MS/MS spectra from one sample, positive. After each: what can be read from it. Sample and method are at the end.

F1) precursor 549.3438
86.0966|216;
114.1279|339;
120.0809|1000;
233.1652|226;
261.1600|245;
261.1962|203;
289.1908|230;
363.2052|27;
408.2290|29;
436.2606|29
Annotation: Best ion formula, uncertain: C32H45N4O4+. Eluted at 13.0 min.
Peak formulas, by exact mass: 86.0966 C5H12N+; 114.1279 C7H16N+; 120.0809 C8H10N+; 233.1652 C14H21N2O+; 261.1600 C15H21N2O2+; 261.1962 C16H25N2O+; 289.1908 C17H25N2O2+

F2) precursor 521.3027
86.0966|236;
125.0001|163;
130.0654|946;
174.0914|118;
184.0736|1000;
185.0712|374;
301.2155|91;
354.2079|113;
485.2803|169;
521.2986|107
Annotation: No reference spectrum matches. Ranked ion formulas (unconfirmed): C31H41N2O5+ (score 0.16, explains 95%). Mass differences fit 2 H2O to 485.2803. Small ions: 130.0654 C9H8N+, 86.0966 C5H12N+. Often a marker: 130.0654 (indole methylene); isomers are possible. Eluted at 12.0 min.

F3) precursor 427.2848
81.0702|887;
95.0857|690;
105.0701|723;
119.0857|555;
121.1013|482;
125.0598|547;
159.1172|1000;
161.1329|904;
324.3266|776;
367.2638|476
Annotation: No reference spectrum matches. No formula scored well. Mass differences fit C2H4O2 to 367.2638. Small ions: 161.1329 C12H17+, 159.1172 C12H15+, 121.1013 C9H13+, 119.0857 C9H11+, 105.0701 C8H9+, 95.0857 C7H11+, 81.0702 C6H9+. Eluted at 13.6 min.

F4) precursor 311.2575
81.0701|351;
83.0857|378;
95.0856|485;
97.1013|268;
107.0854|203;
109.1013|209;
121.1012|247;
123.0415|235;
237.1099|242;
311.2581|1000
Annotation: Composition C19H35O3+; not identified further. Eluted at 13.2 min.
Peak formulas, by exact mass: 81.0701 C6H9+; 83.0857 C6H11+; 95.0856 C7H11+; 97.1013 C7H13+; 107.0854 C8H11+; 109.1013 C8H13+; 121.1012 C9H13+; 311.2581 precursor

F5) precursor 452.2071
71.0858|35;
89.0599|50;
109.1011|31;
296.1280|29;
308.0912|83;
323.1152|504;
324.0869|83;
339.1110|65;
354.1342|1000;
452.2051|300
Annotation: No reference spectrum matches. Ranked ion formulas (unconfirmed): C26H30NO6+ (score 0.86, explains 98%). Top candidate: [M+H]+ of C26H29NO6. Assuming C26H30NO6+: peaks explained: 354.1342 C20H20NO5+, 324.0869 C18H14NO5+, 308.0912 C18H14NO4+. Eluted at 13.4 min.

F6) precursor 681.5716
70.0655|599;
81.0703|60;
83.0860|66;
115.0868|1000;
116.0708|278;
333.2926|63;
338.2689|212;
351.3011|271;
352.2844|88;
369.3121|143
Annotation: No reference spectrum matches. No formula scored well. Small ions: 116.0708 C5H10NO2+, 115.0868 C5H11N2O+, 83.0860 C6H11+, 81.0703 C6H9+, 70.0655 C4H8N+. Often a marker: 70.0655 (proline immonium); isomers are possible. Eluted at 14.0 min.

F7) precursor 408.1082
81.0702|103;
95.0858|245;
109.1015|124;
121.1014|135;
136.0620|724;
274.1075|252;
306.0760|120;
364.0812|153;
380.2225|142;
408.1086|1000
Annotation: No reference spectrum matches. No formula scored well. Small ions: 121.1014 C9H13+, 109.1015 C8H13+, 95.0858 C7H11+, 81.0702 C6H9+. Eluted at 12.1 min.

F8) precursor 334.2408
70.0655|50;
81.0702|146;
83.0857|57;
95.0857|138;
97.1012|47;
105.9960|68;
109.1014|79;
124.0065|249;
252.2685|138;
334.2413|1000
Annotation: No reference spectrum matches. Ranked ion formulas (unconfirmed): C17H36NO3S+ (score 0.43, explains 86%). Small ions: 109.1014 C8H13+, 97.1012 C7H13+, 95.0857 C7H11+, 83.0857 C6H11+, 81.0702 C6H9+, 70.0655 C4H8N+. Often a marker: 70.0655 (proline immonium); isomers are possible. Eluted at 11.6 min.

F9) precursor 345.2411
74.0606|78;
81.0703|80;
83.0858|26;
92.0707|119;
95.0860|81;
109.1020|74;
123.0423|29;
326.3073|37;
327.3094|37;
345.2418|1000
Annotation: C20H34NaO3+; most likely C20H34O3 as [M+Na]+. No structure assigned. This ion alone may not settle the call. Eluted at 13.7 min.
Peak formulas, by exact mass: 81.0703 C6H9+; 83.0858 C6H11+; 95.0860 C7H11+; 109.1020 C8H13+; 123.0423 C5H8NaO2+; 345.2418 precursor

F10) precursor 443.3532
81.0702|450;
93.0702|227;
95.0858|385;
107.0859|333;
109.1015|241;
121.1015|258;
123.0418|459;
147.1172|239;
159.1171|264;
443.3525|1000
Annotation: Composition C29H47O3+; not identified further. Eluted at 14.0 min.
Peak formulas, by exact mass: 81.0702 C6H9+; 93.0702 C7H9+; 95.0858 C7H11+; 107.0859 C8H11+; 109.1015 C8H13+; 121.1015 C9H13+; 147.1172 C11H15+; 159.1171 C12H15+; 443.3525 precursor

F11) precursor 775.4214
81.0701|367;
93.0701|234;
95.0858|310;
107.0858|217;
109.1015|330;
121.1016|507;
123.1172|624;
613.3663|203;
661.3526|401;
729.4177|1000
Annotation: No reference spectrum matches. No formula scored well. Mass differences fit CH2O2 to 729.4177, C6H10O5 to 613.3663. Small ions: 123.1172 C9H15+, 121.1016 C9H13+, 109.1015 C8H13+, 107.0858 C8H11+, 95.0858 C7H11+, 93.0701 C7H9+, 81.0701 C6H9+. Eluted at 14.3 min.

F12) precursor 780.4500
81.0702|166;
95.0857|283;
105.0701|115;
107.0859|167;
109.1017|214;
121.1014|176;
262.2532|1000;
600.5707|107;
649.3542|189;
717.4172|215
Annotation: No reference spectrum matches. No formula scored well. Small ions: 121.1014 C9H13+, 109.1017 C8H13+, 107.0859 C8H11+, 105.0701 C8H9+, 95.0857 C7H11+, 81.0702 C6H9+. Eluted at 14.1 min.

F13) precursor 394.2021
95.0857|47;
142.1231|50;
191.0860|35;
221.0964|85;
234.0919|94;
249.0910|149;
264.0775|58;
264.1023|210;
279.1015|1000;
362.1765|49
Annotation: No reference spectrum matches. Ranked ion formulas (unconfirmed): C24H28NO4+ (score 0.84, explains 95%). Top candidate: [M+H]+ of C24H27NO4. Assuming C24H28NO4+: fragment formulas: 362.1765 C23H24NO3+, 279.1015 C18H15O3+, 264.1023 C17H14NO2+, 249.0910 C17H13O2+, 234.0919 C16H12NO+, 221.0964 C16H13O+, 142.1231 C8H16NO+, 95.0857 C7H11+. Eluted at 13.4 min.

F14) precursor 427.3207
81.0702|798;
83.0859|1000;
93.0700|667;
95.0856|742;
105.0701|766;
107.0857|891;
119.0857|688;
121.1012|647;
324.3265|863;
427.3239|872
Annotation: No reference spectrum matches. No formula scored well. Small ions: 121.1012 C9H13+, 119.0857 C9H11+, 107.0857 C8H11+, 105.0701 C8H9+, 95.0856 C7H11+, 93.0700 C7H9+, 83.0859 C6H11+, 81.0702 C6H9+. Eluted at 13.5 min.

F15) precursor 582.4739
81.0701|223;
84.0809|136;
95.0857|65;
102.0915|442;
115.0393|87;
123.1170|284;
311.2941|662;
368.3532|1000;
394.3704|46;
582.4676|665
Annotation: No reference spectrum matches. Ranked ion formulas (unconfirmed): C34H64NO6+ (score 0.84, explains 92%). Assuming C34H64NO6+: assigned ions: 394.3704 C25H48NO2+, 368.3532 C23H46NO2+, 311.2941 C20H39O2+, 123.1170 C9H15+, 115.0393 C5H7O3+, 95.0857 C7H11+, 81.0701 C6H9+. Eluted at 12.5 min.

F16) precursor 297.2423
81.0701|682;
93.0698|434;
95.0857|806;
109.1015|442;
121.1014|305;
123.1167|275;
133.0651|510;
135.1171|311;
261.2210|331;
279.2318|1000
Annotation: Composition C18H33O3+; not identified further. This scan alone may not settle the call. Eluted at 9.9 min.
Peak formulas, by exact mass: 81.0701 C6H9+; 93.0698 C7H9+; 95.0857 C7H11+; 109.1015 C8H13+; 121.1014 C9H13+; 123.1167 C9H15+; 133.0651 C9H9O+; 135.1171 C10H15+; 261.2210 C18H29O+; 279.2318 C18H31O2+

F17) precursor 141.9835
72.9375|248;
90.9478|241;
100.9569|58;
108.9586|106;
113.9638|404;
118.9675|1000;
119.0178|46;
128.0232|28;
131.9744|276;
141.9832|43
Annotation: Likely inorganic or metal-containing ion. Eluted at 11.0 min.

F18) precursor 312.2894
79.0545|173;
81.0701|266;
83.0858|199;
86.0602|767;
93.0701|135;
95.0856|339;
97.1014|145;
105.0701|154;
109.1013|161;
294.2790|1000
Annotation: Tentatively the lipid SPB 19:2;O2 (C19H37NO2, [M+H]+). Eluted at 10.0 min.
Peak formulas, by exact mass: 79.0545 C6H7+; 81.0701 C6H9+; 83.0858 C6H11+; 86.0602 C4H8NO+; 93.0701 C7H9+; 95.0856 C7H11+; 97.1014 C7H13+; 105.0701 C8H9+; 109.1013 C8H13+; 294.2790 C19H36NO+

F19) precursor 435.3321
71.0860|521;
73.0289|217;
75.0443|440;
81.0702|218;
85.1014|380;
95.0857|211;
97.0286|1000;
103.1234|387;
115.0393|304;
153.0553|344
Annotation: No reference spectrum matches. Ranked ion formulas (unconfirmed): C24H43N4O3+ (score 0.08, explains 96%). Small ions: 153.0553 C8H9O3+, 115.0393 C5H7O3+, 103.1234 C5H15N2+, 95.0857 C7H11+, 85.1014 C6H13+, 81.0702 C6H9+, 75.0443 C3H7O2+, 73.0289 C3H5O2+, 71.0860 C5H11+. Eluted at 12.8 min.

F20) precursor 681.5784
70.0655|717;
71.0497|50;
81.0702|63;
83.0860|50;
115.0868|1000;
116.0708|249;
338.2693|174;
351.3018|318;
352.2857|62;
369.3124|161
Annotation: [M+H]+ of C40H76N2O6; a weak lead is CCCCCCCCCCCCCC(CC(=O)NC(CCCN)C(=O)O)OC(=O)CC(O)CCCCCCCC1CC1CCCCCC or something close to it. Likely class: Carboxylic acids and derivatives. Eluted at 14.0 min.
Ranked candidates for C40H76N2O6 [M+H]+: 0.30 CCCCCCCCCCCCCC(CC(=O)NC(CCCN)C(=O)O)OC(=O)C(O)CCCCCCCCC1CC1CCCCCC; 0.30 CCCCCCCCCCCCCC(CC(=O)NC(CCCN)C(=O)O)OC(=O)CC(O)CCCCCCCC1CC1CCCCCC; 0.40 not listed
Peak formulas, by exact mass: 70.0655 C4H8N+; 71.0497 C4H7O+; 81.0702 C6H9+; 83.0860 C6H11+; 115.0868 C5H11N2O+; 116.0708 C5H10NO2+; 338.2693 C20H36NO3+; 351.3018 C21H39N2O2+; 352.2857 C21H38NO3+; 369.3124 C21H41N2O3+

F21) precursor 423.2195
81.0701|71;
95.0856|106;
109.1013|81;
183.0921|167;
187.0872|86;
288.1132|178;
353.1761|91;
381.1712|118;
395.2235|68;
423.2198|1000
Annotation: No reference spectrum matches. No formula scored well. Mass differences fit CO to 395.2235. Small ions: 109.1013 C8H13+, 95.0856 C7H11+, 81.0701 C6H9+. Eluted at 13.2 min.

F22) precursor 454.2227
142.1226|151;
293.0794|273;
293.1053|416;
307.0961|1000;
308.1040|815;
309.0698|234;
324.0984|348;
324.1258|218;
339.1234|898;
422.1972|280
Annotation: Best ion formula, uncertain: C26H32NO6+. Eluted at 13.0 min.
Peak formulas, by exact mass: 142.1226 C8H16NO+; 293.1053 C18H15NO3+•; 307.0961 C19H15O4+; 308.1040 C19H16O4+•; 324.0984 C19H16O5+•; 339.1234 C20H19O5+; 422.1972 C25H28NO5+

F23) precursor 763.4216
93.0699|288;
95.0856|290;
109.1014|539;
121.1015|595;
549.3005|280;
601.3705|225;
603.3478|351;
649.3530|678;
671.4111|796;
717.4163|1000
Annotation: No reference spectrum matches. No formula scored well. Mass differences fit CH2O2 to 717.4163, C6H10O5 to 601.3705. Small ions: 121.1015 C9H13+, 109.1014 C8H13+, 95.0856 C7H11+, 93.0699 C7H9+. Eluted at 13.8 min.

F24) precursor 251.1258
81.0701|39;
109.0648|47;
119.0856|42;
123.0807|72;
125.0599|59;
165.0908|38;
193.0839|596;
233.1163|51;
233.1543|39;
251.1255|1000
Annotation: Best ion formula, uncertain: C12H20NaO4+. Eluted at 8.9 min.
Peak formulas, by exact mass: 81.0701 C6H9+; 109.0648 C7H9O+; 119.0856 C9H11+; 123.0807 C8H11O+; 125.0599 C7H9O2+; 165.0908 C10H13O2+; 193.0839 C9H14NaO3+; 233.1163 C12H18NaO3+; 251.1255 precursor

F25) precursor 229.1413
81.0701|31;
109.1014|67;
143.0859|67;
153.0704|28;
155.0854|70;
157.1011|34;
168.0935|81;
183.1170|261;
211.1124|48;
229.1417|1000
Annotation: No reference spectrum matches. No formula scored well. Eluted at 8.9 min.

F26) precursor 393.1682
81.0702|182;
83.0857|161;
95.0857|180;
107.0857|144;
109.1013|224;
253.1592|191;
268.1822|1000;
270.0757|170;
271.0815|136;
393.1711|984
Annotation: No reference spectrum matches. Ranked ion formulas (unconfirmed): C24H25O5+ (score 0.17, explains 86%). Small ions: 109.1013 C8H13+, 107.0857 C8H11+, 95.0857 C7H11+, 83.0857 C6H11+, 81.0702 C6H9+. Eluted at 12.1 min.

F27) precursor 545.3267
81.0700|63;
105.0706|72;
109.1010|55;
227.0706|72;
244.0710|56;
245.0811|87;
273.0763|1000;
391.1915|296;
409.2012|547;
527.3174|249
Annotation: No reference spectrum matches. Ranked ion formulas (unconfirmed): C35H45O5+ (score 0.86, explains 91%). Assuming C35H45O5+: fragment formulas: 527.3174 C35H43O4+, 409.2012 C25H29O5+, 391.1915 C25H27O4+, 273.0763 C15H13O5+, 245.0811 C14H13O4+, 227.0706 C14H11O3+, 109.1010 C8H13+, 105.0706 C8H9+, 81.0700 C6H9+. Mass differences fit H2O to 527.3174. Eluted at 14.5 min.

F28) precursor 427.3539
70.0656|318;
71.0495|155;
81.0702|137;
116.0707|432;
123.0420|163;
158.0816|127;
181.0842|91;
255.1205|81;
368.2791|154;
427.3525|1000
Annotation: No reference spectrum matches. No formula scored well. Mass differences fit C3H9N to 368.2791. Small ions: 158.0816 C7H12NO3+, 116.0707 C5H10NO2+, 81.0702 C6H9+, 71.0495 C4H7O+, 70.0656 C4H8N+. Often a marker: 70.0656 (proline immonium); isomers are possible. Eluted at 9.7 min.

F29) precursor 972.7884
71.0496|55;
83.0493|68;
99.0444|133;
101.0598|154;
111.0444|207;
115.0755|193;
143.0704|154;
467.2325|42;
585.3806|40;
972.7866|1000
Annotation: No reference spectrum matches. No formula scored well. Small ions: 111.0444 C6H7O2+, 99.0444 C5H7O2+, 71.0496 C4H7O+. Eluted at 13.9 min.

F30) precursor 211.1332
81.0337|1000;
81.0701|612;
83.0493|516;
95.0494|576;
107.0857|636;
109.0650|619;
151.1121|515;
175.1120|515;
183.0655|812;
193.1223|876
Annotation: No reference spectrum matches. No formula scored well. Mass differences fit H2O to 193.1223, 2 H2O to 175.1120, C2H4O2 to 151.1121. Small ions: 151.1121 C10H15O+, 107.0857 C8H11+, 95.0494 C6H7O+, 83.0493 C5H7O+, 81.0701 C6H9+, 81.0337 C5H5O+. Eluted at 9.2 min.

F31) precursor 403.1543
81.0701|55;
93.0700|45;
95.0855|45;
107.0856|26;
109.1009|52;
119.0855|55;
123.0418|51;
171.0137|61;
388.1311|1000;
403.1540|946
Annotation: Best ion formula, uncertain: C25H23O5+. Eluted at 13.0 min.
Peak formulas, by exact mass: 81.0701 C6H9+; 93.0700 C7H9+; 95.0855 C7H11+; 109.1009 C8H13+; 119.0855 C9H11+; 388.1311 C24H20O5+•; 403.1540 precursor

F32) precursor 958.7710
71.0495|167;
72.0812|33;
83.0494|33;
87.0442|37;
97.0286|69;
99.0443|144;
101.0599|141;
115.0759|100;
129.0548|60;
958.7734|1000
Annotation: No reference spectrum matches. No formula scored well. Small ions: 115.0759 C6H11O2+, 87.0442 C4H7O2+, 83.0494 C5H7O+, 72.0812 C4H10N+, 71.0495 C4H7O+. Eluted at 13.7 min.

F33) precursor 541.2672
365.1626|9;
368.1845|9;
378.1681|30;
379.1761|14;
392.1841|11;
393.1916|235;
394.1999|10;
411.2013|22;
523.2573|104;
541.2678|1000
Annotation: C31H38N2NaO5+; most likely C31H38N2O5 as [M+Na]+. No structure assigned. This ion alone may not settle the call. Eluted at 11.8 min.
Peak formulas, by exact mass: 378.1681 C21H25NNaO4+; 393.1916 C22H28NNaO4+•; 523.2573 C31H36N2NaO4+; 541.2678 precursor

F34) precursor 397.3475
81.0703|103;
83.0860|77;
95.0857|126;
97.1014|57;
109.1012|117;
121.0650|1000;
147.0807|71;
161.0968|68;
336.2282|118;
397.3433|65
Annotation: C28H45O+; most likely C28H44O as [M+H]+. No structure assigned. Eluted at 14.1 min.
Ranked candidates for C28H44O [M+H]+: 0.10 CC(C)C(C)CCC(C)C1CCC2C3CCC4=CC(=O)C=CC4(C)C3CCC12C (in silico); 0.06 CCC(CCC(C)C1CCC2C1CCC1C2CCC2=CC(=O)C=CC21C)C(C)C; 0.84 not listed
Peak formulas, by exact mass: 81.0703 C6H9+; 83.0860 C6H11+; 95.0857 C7H11+; 97.1014 C7H13+; 109.1012 C8H13+; 121.0650 C8H9O+; 147.0807 C10H11O+; 161.0968 C11H13O+; 397.3433 precursor

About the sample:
Species named by the depositors: Solanum lycopersicum
Instrument: Q Exactive
Study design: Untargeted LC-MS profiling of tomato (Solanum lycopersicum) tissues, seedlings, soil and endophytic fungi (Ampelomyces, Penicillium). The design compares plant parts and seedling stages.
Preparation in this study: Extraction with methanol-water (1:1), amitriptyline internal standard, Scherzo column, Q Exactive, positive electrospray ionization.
This injection: method: Scherzo column, positive ESI, Q Exactive; material: soil; extract: methanol-water (1:1)
Data set: Tomato Endophyte Positive Mode
